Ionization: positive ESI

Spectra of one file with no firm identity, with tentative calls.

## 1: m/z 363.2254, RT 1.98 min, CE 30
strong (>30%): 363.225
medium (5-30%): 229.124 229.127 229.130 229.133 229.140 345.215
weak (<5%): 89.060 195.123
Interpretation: Tentative composition C18H32N2NaO4+.
Annotated peaks: 363.225 C18H32N2NaO4+ precursor | 345.215 C18H30N2NaO3+
Ranked candidates for C18H32N2O4 [M+Na]+: 0.12 CCC(=O)NC1CCC(CC(=O)NCC2CCCCC2)OC1CO | 0.88 other

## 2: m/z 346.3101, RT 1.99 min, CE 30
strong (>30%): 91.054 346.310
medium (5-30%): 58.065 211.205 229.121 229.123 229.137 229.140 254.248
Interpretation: Tentatively CC(=O)CCCCCCCCCCCC[N+](C)(C)Cc1ccccc1 or a related isomer (C23H40NO, [M]+). Class: Benzene and substituted derivatives.
Annotated peaks: 346.310 C23H40NO+ precursor | 254.248 C16H32NO+ | 211.205 C14H27O+ | 91.054 C7H7+ | 58.065 C3H8N+
Ranked candidates for C23H40NO [M]+: 0.58 CC(=O)CCCCCCCCCCCC[N+](C)(C)Cc1ccccc1 | 0.42 other

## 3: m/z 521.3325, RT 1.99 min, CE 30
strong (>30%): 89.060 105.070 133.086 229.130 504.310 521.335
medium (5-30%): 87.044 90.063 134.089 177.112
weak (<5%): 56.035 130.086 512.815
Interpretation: Low-mass fragments fit 133.086 C6H13O3+, 105.070 C8H9+, 89.060 C4H9O2+, 87.044 C4H7O2+.

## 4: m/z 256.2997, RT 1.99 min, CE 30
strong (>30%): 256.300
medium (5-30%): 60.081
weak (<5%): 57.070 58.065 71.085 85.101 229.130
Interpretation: Ion formula C17H38N+; adduct and structure open.

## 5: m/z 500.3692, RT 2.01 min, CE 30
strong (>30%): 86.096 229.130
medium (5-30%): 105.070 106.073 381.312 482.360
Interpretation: Mass differences fit H2O to 482.360. Low-mass fragments fit 105.070 C8H9+, 86.096 C5H12N+.

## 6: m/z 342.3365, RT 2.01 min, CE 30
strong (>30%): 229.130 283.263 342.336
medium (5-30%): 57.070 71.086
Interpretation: Tentative composition C21H44NO2+.

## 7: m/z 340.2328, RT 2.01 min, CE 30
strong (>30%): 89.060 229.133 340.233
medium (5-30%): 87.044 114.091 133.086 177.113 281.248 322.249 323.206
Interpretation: Tentative composition C15H34NO7+.
Annotated peaks: 340.233 C15H34NO7+ precursor | 323.206 C15H31O7+ | 177.113 C8H17O4+ | 133.086 C6H13O3+ | 114.091 C6H12NO+ | 89.060 C4H9O2+ | 87.044 C4H7O2+

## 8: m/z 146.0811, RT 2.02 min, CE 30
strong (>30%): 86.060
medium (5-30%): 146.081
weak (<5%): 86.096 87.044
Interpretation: [M+H]+ of C6H11NO3, probably 4-acetamidobutanoate, CC(=O)NCCCC(=O)O.
Annotated peaks: 146.081 C6H12NO3+ precursor | 87.044 C4H7O2+ (*CCCC(=O)O) | 86.060 C4H8NO+ (*CCNC(C)=O)
Ranked candidates for C6H11NO3 [M+H]+: 0.76 4-acetamidobutanoate, CC(=O)NCCCC(=O)O | 0.24 other

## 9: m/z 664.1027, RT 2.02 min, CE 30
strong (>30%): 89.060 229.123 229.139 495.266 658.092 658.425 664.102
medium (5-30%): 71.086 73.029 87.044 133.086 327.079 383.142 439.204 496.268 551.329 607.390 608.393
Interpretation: Low-mass fragments fit 133.086 C6H13O3+, 89.060 C4H9O2+, 87.044 C4H7O2+, 73.029 C3H5O2+, 71.086 C5H11+.

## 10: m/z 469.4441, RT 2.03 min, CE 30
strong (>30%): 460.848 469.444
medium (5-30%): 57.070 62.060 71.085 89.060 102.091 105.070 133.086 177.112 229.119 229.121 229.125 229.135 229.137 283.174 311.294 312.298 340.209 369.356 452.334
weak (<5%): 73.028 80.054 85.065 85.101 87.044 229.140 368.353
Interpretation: Low-mass fragments fit 133.086 C6H13O3+, 105.070 C8H9+, 102.091 C5H12NO+, 89.060 C4H9O2+, 87.044 C4H7O2+, 85.101 C6H13+, 85.065 C5H9O+, 73.028 C3H5O2+, 71.085 C5H11+, 62.060 C2H8NO+, 57.070 C4H9+.

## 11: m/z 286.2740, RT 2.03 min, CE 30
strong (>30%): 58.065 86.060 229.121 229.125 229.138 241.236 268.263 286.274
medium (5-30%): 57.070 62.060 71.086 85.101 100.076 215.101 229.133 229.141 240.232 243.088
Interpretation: Likely formula C17H35NO2 ([M+H]+, ion C17H36NO2+).

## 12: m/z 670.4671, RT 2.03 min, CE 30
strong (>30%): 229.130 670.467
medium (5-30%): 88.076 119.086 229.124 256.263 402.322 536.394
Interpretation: Low-mass fragments fit 119.086 C9H11+, 88.076 C4H10NO+.

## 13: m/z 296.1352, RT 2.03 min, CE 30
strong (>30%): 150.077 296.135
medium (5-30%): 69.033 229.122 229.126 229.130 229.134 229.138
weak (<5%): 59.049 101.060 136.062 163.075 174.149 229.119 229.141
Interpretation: Likely formula C12H17N5O4 ([M+H]+, ion C12H18N5O4+).
Annotated peaks: 296.135 C12H18N5O4+ precursor | 150.077 C6H8N5+ | 69.033 C4H5O+
Ranked candidates for C12H17N5O4 [M+H]+: 0.34 N(6),2'-O-dimethyladenosine, CNc1ncnc2c1ncn2C1OC(CO)C(O)C1OC | 0.06 CNc1ncnc2c1ncn2C1OC(CO)C(C)(O)C1O | 0.05 COC1C(O)C(CO)OC1n1cnc2c(=N)n(C)cnc21 | 0.04 CNc1ncnc2c1ncn2C1OC(COC)C(O)C1O | 0.04 CNc1ncnc2c1ncn2C1OC(CO)C(OC)C1O | 0.47 other

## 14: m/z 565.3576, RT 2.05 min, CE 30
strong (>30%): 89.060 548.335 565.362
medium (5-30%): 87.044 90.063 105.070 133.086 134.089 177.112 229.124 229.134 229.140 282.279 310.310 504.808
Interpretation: Low-mass fragments fit 133.086 C6H13O3+, 105.070 C8H9+, 89.060 C4H9O2+, 87.044 C4H7O2+.

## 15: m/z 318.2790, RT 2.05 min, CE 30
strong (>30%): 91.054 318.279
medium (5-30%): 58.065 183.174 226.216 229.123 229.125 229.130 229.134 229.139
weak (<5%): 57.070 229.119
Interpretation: Likely formula C21H36NO ([M]+, ion C21H36NO+).
Annotated peaks: 318.279 C21H36NO+ precursor | 226.216 C14H28NO+ | 183.174 C12H23O+ | 91.054 C7H7+ | 58.065 C3H8N+ | 57.070 C4H9+
Ranked candidates for C21H36NO [M]+: 0.07 CC(=O)CCCCCCCCCC[N+](C)(C)Cc1ccccc1 (in silico) | 0.04 CCCCCCCCCC(=O)CC[N+](C)(C)Cc1ccccc1 (in silico) | 0.89 other

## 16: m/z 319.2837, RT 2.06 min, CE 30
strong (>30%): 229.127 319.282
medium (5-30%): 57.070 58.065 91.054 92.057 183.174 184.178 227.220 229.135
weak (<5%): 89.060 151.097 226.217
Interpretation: Low-mass fragments fit 151.097 C6H15O4+, 91.054 C7H7+, 89.060 C4H9O2+, 58.065 C3H8N+, 57.070 C4H9+.

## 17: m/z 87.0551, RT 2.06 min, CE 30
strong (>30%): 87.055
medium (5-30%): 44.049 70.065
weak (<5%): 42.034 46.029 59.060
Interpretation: Ion formula C3H7N2O+; adduct and structure open.
Annotated peaks: 87.055 C3H7N2O+ precursor | 59.060 C2H7N2+ | 46.029 CH4NO+ | 44.049 C2H6N+ | 42.034 C2H4N+

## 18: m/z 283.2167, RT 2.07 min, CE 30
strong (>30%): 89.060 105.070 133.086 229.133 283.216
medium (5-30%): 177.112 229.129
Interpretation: Low-mass fragments fit 105.070 C8H9+.

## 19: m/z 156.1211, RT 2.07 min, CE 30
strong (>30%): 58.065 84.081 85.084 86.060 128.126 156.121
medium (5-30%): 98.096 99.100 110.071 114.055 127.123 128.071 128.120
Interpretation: Ion formula C8H15N2O+; adduct and structure open. What was isolated is the M+1 isotope of that ion.
